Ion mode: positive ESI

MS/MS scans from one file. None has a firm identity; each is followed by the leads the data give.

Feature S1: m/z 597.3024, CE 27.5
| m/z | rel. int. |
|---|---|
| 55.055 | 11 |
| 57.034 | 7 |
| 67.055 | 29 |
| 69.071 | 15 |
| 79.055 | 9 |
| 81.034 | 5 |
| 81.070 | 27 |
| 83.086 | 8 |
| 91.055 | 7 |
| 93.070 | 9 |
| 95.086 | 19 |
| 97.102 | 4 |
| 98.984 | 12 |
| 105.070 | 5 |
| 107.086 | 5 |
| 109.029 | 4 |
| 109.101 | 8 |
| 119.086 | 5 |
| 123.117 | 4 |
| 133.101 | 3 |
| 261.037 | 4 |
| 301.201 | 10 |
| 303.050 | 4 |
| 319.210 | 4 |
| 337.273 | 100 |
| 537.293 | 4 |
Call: A weak lead: LPI 18:2, C27H49O12P, [M+H]+. (p = 0.59).
Annotated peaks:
- 337.273: C21H37O3+
- 303.050: C15H11O7+
- 301.201: C16H29O5+
- 119.086: C9H11+
- 109.101: C8H13+
- 109.029: C6H5O2+
- 107.086: C8H11+
- 105.070: C8H9+
- 98.984: H4O4P+
- 95.086: C7H11+
- 93.070: C7H9+
- 91.055: C7H7+
- 83.086: C6H11+
- 81.070: C6H9+
- 81.034: C5H5O+
- 79.055: C6H7+
- 69.071: C5H9+
- 67.055: C5H7+
- 57.034: C3H5O+
- 55.055: C4H7+

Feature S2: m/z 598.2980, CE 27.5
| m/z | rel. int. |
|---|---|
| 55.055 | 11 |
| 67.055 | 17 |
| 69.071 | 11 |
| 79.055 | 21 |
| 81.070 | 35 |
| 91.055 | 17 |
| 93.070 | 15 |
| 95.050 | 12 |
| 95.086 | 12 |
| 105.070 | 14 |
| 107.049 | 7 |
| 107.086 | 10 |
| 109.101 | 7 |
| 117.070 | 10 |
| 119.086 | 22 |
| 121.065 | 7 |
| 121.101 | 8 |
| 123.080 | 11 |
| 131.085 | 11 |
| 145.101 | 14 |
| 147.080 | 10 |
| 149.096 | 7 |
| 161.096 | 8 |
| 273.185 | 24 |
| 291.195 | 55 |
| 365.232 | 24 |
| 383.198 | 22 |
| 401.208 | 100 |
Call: Candidate ion formulas, none certain: C31H45NNaO9+ (83% of fragment height). Small ions: 149.096 C10H13O+, 145.101 C11H13+, 131.085 C10H11+, 123.080 C8H11O+, 121.101 C9H13+, 121.065 C8H9O+, 119.086 C9H11+, 117.070 C9H9+, 109.101 C8H13+, 107.086 C8H11+, 107.049 C7H7O+, 105.070 C8H9+, 95.086 C7H11+, 95.050 C6H7O+, 93.070 C7H9+, 91.055 C7H7+, 81.070 C6H9+, 79.055 C6H7+.

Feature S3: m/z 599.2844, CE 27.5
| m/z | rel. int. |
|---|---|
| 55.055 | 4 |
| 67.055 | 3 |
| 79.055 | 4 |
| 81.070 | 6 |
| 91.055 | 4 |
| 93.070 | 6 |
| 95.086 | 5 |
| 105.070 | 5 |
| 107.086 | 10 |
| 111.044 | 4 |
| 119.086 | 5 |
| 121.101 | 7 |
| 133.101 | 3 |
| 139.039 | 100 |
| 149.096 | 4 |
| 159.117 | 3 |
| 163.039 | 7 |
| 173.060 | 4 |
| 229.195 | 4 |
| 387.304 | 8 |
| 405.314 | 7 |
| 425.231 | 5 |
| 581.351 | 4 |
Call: Ion formula probably C33H43O10+. (p = 0.51).
Annotated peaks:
- 425.231: C26H33O5+
- 405.314: C29H41O+
- 387.304: C29H39+
- 229.195: C17H25+
- 173.060: C11H9O2+
- 163.039: C9H7O3+
- 139.039: C7H7O3+
- 121.101: C9H13+
- 119.086: C9H11+
- 111.044: C6H7O2+
- 107.086: C8H11+
- 105.070: C8H9+
- 95.086: C7H11+
- 93.070: C7H9+
- 91.055: C7H7+
- 81.070: C6H9+
- 55.055: C4H7+

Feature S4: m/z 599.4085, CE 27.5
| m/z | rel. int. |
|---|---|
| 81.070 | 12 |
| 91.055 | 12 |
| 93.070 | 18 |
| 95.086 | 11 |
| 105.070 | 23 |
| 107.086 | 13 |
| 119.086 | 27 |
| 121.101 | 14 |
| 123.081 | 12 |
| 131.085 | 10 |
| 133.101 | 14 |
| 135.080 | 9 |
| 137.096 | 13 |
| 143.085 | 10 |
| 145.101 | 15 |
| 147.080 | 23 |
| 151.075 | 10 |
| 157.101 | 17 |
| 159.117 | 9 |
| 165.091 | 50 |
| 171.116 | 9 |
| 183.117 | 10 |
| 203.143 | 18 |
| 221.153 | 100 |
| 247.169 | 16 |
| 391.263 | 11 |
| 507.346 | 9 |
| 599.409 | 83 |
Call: Ion formula probably C40H55O4+. (p = 0.81).
Annotated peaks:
- 599.409: C40H55O4+ precursor
- 507.346: C33H47O4+
- 391.263: C27H35O2+
- 247.169: C16H23O2+
- 221.153: C14H21O2+
- 203.143: C14H19O+
- 183.117: C14H15+
- 171.116: C13H15+
- 165.091: C10H13O2+
- 159.117: C12H15+
- 157.101: C12H13+
- 151.075: C9H11O2+
- 147.080: C10H11O+
- 145.101: C11H13+
- 143.085: C11H11+
- 137.096: C9H13O+
- 135.080: C9H11O+
- 133.101: C10H13+
- 131.085: C10H11+
- 123.081: C8H11O+
- 121.101: C9H13+
- 119.086: C9H11+
- 107.086: C8H11+
- 105.070: C8H9+
- 95.086: C7H11+
- 93.070: C7H9+
- 91.055: C7H7+
- 81.070: C6H9+

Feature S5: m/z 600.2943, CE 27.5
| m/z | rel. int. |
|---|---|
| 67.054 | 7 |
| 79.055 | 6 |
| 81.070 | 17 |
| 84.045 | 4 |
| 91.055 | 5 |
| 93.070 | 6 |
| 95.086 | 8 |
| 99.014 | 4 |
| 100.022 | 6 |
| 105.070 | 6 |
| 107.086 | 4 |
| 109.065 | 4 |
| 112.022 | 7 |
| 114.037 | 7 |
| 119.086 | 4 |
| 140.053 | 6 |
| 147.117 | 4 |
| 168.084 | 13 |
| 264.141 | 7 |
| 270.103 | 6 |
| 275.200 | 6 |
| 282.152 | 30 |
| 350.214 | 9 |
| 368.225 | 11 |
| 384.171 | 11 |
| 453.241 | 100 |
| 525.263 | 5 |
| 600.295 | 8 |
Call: Candidate ion formulas, none certain: C28H46N3O9S+ (96% of fragment height). Small ions: 105.070 C8H9+, 95.086 C7H11+, 93.070 C7H9+, 91.055 C7H7+, 81.070 C6H9+, 67.054 C5H7+.

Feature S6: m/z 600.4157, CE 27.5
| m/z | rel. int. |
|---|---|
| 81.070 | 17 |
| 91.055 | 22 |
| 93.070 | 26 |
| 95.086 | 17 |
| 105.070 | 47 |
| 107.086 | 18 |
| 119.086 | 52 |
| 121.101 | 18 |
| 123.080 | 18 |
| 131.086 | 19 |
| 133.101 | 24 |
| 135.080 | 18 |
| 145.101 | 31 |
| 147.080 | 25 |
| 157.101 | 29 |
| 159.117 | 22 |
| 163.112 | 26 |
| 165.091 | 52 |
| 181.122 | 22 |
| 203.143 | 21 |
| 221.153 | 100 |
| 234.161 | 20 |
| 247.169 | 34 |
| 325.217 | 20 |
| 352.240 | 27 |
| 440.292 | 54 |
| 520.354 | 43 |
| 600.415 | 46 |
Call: Small ions: 163.112 C11H15O+, 159.117 C12H15+, 157.101 C12H13+, 145.101 C11H13+, 135.080 C9H11O+, 133.101 C10H13+, 131.086 C10H11+, 123.080 C8H11O+, 121.101 C9H13+, 119.086 C9H11+, 107.086 C8H11+, 105.070 C8H9+, 95.086 C7H11+, 93.070 C7H9+, 91.055 C7H7+, 81.070 C6H9+.

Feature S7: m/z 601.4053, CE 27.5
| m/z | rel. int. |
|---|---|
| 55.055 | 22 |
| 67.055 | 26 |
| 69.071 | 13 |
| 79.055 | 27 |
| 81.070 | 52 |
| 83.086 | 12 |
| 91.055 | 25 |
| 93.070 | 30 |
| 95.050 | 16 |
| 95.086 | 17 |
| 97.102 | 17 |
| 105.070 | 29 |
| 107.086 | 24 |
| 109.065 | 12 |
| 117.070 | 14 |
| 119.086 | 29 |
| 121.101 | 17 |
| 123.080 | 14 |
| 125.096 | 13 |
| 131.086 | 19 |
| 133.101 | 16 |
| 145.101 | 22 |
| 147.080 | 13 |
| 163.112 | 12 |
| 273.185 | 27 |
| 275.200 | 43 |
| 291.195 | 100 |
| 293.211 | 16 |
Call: Candidate ion formulas, none certain: C31H57N2O9+ (91% of fragment height). Small ions: 163.112 C11H15O+, 145.101 C11H13+, 133.101 C10H13+, 131.086 C10H11+, 125.096 C8H13O+, 123.080 C8H11O+, 121.101 C9H13+, 119.086 C9H11+, 117.070 C9H9+, 109.065 C7H9O+, 107.086 C8H11+, 105.070 C8H9+, 97.102 C7H13+, 95.086 C7H11+, 95.050 C6H7O+, 93.070 C7H9+, 91.055 C7H7+, 83.086 C6H11+, 81.070 C6H9+, 79.055 C6H7+.

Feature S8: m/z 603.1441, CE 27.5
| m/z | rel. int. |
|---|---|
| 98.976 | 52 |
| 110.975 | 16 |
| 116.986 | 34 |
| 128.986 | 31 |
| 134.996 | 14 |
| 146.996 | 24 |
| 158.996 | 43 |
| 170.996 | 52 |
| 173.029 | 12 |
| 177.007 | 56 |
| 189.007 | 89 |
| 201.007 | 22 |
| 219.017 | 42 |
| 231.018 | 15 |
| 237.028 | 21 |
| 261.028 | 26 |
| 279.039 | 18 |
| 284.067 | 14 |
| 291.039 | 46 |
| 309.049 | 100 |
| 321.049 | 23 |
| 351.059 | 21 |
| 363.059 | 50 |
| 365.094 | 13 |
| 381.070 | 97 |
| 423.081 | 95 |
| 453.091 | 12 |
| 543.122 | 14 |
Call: Precursor loses C6H12O6 to 423.081, C12H20O10 to 279.039.

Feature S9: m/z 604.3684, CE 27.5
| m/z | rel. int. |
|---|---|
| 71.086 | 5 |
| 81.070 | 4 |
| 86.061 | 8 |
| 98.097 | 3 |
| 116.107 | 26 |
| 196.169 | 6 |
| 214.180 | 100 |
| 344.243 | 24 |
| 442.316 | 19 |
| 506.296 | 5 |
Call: Ion formula probably C30H54NO11+. (p = 0.56).
Annotated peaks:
- 506.296: C24H44NO10+
- 442.316: C24H44NO6+
- 344.243: C18H34NO5+
- 214.180: C12H24NO2+
- 196.169: C12H22NO+
- 116.107: C6H14NO+
- 86.061: C4H8NO+
- 81.070: C6H9+
- 71.086: C5H11+

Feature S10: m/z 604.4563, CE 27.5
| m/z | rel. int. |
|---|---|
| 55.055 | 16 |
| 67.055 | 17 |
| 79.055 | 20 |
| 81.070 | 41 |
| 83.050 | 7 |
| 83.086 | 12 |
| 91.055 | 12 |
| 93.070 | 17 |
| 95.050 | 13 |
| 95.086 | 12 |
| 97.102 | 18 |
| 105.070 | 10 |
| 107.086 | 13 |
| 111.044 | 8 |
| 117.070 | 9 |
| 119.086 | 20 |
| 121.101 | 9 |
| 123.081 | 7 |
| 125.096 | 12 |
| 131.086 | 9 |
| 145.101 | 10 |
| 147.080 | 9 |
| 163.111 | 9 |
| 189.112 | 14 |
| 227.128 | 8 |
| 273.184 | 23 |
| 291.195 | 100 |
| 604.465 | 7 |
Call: Likely formula C36H58O6 ([M+NH4]+, ion C36H62NO6+). (p = 0.81).
Annotated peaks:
- 291.195: C18H27O3+
- 273.184: C18H25O2+
- 227.128: C12H19O4+
- 189.112: C9H17O4+
- 163.111: C11H15O+
- 147.080: C10H11O+
- 145.101: C11H13+
- 131.086: C10H11+
- 125.096: C8H13O+
- 123.081: C8H11O+
- 121.101: C9H13+
- 119.086: C9H11+
- 117.070: C9H9+
- 111.044: C6H7O2+
- 107.086: C8H11+
- 105.070: C8H9+
- 97.102: C7H13+
- 95.086: C7H11+
- 95.050: C6H7O+
- 93.070: C7H9+
- 91.055: C7H7+
- 83.086: C6H11+
- 83.050: C5H7O+
- 81.070: C6H9+
- 79.055: C6H7+
- 67.055: C5H7+
- 55.055: C4H7+

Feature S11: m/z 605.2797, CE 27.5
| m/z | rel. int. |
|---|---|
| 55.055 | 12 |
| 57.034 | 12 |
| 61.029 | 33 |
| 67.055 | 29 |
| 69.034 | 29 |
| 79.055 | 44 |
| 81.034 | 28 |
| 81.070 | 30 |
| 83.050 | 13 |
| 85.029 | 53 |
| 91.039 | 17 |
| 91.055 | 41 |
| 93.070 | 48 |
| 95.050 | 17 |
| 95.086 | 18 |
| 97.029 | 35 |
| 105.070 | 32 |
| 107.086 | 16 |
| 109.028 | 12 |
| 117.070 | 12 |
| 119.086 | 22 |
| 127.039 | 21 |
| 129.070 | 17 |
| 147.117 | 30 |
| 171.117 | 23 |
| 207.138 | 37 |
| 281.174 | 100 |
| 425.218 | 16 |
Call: Likely formula C28H44O14 ([M+H]+, ion C28H45O14+). (p = 0.76).
Annotated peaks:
- 425.218: C22H33O8+
- 281.174: C16H25O4+
- 207.138: C13H19O2+
- 171.117: C13H15+
- 147.117: C11H15+
- 129.070: C10H9+
- 127.039: C6H7O3+
- 119.086: C9H11+
- 117.070: C9H9+
- 109.028: C6H5O2+
- 107.086: C8H11+
- 105.070: C8H9+
- 97.029: C5H5O2+
- 95.086: C7H11+
- 95.050: C6H7O+
- 93.070: C7H9+
- 91.055: C7H7+
- 91.039: C3H7O3+
- 85.029: C4H5O2+
- 83.050: C5H7O+
- 81.070: C6H9+
- 81.034: C5H5O+
- 79.055: C6H7+
- 69.034: C4H5O+
- 67.055: C5H7+
- 61.029: C2H5O2+
- 57.034: C3H5O+
- 55.055: C4H7+

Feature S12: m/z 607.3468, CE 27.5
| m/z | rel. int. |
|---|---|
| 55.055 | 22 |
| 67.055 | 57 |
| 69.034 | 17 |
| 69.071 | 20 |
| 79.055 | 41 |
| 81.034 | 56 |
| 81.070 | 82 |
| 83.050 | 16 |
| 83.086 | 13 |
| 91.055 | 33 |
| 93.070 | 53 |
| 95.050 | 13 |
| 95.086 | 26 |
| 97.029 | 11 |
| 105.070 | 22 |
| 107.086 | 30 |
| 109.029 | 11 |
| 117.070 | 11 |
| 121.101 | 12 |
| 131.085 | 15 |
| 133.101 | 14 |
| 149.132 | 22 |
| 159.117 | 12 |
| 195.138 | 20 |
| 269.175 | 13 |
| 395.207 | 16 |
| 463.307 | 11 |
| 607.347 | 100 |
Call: Ion formula probably C33H51O10+. (p = 0.78).
Annotated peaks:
- 607.347: C33H51O10+ precursor
- 463.307: C27H43O6+
- 395.207: C21H31O7+
- 269.175: C15H25O4+
- 195.138: C12H19O2+
- 159.117: C12H15+
- 149.132: C11H17+
- 133.101: C10H13+
- 131.085: C10H11+
- 121.101: C9H13+
- 117.070: C9H9+
- 109.029: C6H5O2+
- 107.086: C8H11+
- 105.070: C8H9+
- 97.029: C5H5O2+
- 95.086: C7H11+
- 95.050: C6H7O+
- 93.070: C7H9+
- 91.055: C7H7+
- 83.086: C6H11+
- 83.050: C5H7O+
- 81.070: C6H9+
- 81.034: C5H5O+
- 79.055: C6H7+
- 69.071: C5H9+
- 69.034: C4H5O+
- 67.055: C5H7+
- 55.055: C4H7+

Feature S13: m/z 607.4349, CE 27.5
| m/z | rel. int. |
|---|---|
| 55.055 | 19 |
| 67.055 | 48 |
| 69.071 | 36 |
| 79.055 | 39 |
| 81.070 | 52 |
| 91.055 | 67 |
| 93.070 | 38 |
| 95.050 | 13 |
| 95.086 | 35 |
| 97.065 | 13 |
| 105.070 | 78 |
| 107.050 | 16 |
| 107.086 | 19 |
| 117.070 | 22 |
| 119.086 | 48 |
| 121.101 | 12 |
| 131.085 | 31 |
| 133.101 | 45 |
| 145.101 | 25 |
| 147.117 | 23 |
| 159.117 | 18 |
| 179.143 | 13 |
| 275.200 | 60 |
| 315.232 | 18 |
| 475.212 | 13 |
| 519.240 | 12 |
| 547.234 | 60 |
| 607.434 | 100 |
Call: Small ions: 159.117 C12H15+, 147.117 C11H15+, 145.101 C11H13+, 133.101 C10H13+, 131.085 C10H11+, 121.101 C9H13+, 119.086 C9H11+, 117.070 C9H9+, 107.086 C8H11+, 107.050 C7H7O+, 105.070 C8H9+, 97.065 C6H9O+, 95.086 C7H11+, 95.050 C6H7O+, 93.070 C7H9+, 91.055 C7H7+, 81.070 C6H9+.

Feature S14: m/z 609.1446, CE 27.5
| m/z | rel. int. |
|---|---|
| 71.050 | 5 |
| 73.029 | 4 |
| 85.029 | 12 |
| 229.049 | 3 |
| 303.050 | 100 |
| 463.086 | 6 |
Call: Tentatively CC(O)(CC(=O)O)CC(=O)OCC1OC(Oc2c(-c3ccc(O)c(O)c3)oc3cc(O)cc(O)c3c2=O)C(O)C(O)C1O or a related isomer (C27H28O16, [M+H]+). (p = 0.52).
Ranked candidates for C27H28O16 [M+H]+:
- 0.34 CC(O)(CC(=O)O)CC(=O)OCC1OC(Oc2c(-c3ccc(O)c(O)c3)oc3cc(O)cc(O)c3c2=O)C(O)C(O)C1O
- 0.66 not listed
Annotated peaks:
- 463.086: C21H19O12+
- 303.050: C15H11O7+
- 85.029: C4H5O2+
- 71.050: C4H7O+

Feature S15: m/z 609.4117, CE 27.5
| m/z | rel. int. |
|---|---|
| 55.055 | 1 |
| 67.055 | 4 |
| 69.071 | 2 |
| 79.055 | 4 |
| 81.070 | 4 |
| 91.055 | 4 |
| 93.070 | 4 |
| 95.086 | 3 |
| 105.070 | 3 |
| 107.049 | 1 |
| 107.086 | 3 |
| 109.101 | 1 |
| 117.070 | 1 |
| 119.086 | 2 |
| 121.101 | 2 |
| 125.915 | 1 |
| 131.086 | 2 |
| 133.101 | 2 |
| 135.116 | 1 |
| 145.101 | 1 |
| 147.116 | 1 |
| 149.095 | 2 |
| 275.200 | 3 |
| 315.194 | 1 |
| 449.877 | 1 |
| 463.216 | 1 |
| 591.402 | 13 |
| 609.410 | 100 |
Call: Precursor loses H2O to 591.402. Small ions: 147.116 C11H15+, 133.101 C10H13+, 131.086 C10H11+, 121.101 C9H13+, 119.086 C9H11+, 117.070 C9H9+, 109.101 C8H13+, 107.086 C8H11+, 107.049 C7H7O+, 105.070 C8H9+, 95.086 C7H11+, 93.070 C7H9+, 91.055 C7H7+, 81.070 C6H9+, 79.055 C6H7+.

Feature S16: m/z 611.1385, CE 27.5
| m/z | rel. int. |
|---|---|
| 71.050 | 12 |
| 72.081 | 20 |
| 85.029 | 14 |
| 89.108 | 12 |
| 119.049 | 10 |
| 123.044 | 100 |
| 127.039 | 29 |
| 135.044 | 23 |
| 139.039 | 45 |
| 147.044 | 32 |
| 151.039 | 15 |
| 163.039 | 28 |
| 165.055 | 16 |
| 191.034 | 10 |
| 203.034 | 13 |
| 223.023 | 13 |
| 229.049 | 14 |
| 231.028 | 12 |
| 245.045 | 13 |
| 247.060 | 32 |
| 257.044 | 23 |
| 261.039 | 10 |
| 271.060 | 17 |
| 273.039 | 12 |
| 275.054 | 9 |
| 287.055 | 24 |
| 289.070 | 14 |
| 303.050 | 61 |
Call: Likely formula C30H26O14 ([M+H]+, ion C30H27O14+). (p = 0.77).
Annotated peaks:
- 303.050: C15H11O7+
- 289.070: C15H13O6+
- 287.055: C15H11O6+
- 275.054: C14H11O6+
- 273.039: C14H9O6+
- 271.060: C15H11O5+
- 261.039: C13H9O6+
- 257.044: C14H9O5+
- 247.060: C13H11O5+
- 245.045: C13H9O5+
- 231.028: C12H7O5+
- 229.049: C13H9O4+
- 223.023: C10H7O6+
- 203.034: C11H7O4+
- 191.034: C10H7O4+
- 165.055: C9H9O3+
- 163.039: C9H7O3+
- 151.039: C8H7O3+
- 147.044: C9H7O2+
- 139.039: C7H7O3+
- 135.044: C8H7O2+
- 127.039: C6H7O3+
- 123.044: C7H7O2+
- 119.049: C8H7O+
- 85.029: C4H5O2+
- 71.050: C4H7O+

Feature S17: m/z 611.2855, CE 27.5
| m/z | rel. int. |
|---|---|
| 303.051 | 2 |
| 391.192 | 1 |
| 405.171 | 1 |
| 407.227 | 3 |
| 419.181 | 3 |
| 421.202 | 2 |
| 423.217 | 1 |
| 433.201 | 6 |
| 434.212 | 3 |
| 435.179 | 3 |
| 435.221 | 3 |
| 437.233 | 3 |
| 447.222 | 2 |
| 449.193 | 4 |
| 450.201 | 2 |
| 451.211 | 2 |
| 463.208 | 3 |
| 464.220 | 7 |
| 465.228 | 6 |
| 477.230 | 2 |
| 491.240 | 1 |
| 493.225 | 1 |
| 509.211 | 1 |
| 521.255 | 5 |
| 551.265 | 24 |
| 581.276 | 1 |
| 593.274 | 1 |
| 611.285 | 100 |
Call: Likely formula C35H38N4O6 ([M+H]+, ion C35H39N4O6+). Class: Tetrapyrroles and derivatives. (p = 0.77).
Annotated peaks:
- 611.285: C35H39N4O6+ precursor
- 593.274: C35H37N4O5+
- 581.276: C34H37N4O5+
- 551.265: C33H35N4O4+
- 521.255: C32H33N4O3+
- 451.211: C27H31O6+
- 450.201: C25H28N3O5+
- 435.221: C30H29NO2+•
- 435.179: C24H25N3O5+•
- 434.212: C30H28NO2+
- 419.181: C33H23+

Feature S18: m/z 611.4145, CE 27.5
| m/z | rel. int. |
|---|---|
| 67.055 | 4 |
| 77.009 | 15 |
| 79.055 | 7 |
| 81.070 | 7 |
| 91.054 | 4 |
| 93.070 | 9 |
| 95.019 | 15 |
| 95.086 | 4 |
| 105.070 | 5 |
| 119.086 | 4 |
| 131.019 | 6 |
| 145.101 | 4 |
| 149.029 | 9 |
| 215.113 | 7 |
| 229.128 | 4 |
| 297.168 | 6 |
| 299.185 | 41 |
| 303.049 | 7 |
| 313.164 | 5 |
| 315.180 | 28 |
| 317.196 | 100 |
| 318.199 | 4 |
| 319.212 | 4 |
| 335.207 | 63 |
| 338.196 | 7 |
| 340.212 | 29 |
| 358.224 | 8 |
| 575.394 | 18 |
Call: Precursor loses 2 H2O to 575.394. Small ions: 105.070 C8H9+, 93.070 C7H9+, 81.070 C6H9+.

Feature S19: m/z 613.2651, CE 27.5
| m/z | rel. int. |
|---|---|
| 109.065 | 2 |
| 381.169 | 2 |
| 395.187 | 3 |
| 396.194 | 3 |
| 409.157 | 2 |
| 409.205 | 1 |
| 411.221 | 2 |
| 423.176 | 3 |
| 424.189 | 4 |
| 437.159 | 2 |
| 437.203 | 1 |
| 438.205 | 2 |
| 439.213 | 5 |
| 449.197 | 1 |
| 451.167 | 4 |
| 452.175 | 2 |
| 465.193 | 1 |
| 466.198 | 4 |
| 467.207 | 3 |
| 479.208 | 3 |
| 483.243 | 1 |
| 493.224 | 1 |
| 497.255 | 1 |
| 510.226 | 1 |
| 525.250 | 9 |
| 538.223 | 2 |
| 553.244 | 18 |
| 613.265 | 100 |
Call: Precursor loses C2H4O2 to 553.244, C6H10O4 to 467.207. Small ions: 109.065 C7H9O+.
